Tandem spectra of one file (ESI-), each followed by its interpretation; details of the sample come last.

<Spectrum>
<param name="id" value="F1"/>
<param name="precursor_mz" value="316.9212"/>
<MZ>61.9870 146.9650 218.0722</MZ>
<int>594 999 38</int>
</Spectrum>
Probably not a sample metabolite as such: salt cluster ion, N4O12Na3-. Confidence 0.91. tR 795 s. Energy setting: 30.

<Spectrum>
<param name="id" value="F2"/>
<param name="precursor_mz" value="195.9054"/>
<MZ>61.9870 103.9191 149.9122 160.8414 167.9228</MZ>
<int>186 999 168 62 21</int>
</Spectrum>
Reads as inorganic or metal-containing ion. Confidence 0.80. tR 795 s. Energy setting: 30.

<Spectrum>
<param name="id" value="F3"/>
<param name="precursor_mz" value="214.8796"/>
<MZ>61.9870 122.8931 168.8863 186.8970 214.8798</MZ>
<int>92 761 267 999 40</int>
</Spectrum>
Reads as inorganic or metal-containing ion. Confidence 0.80. tR 795 s. Energy setting: 30.

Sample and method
Organism: Arabidopsis thaliana
MS platform: Thermo Q Exactive HF hybrid Orbitrap
Sample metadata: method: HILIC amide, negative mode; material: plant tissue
Study: Arabidopsis Nit1 knockout metabolomics
Repository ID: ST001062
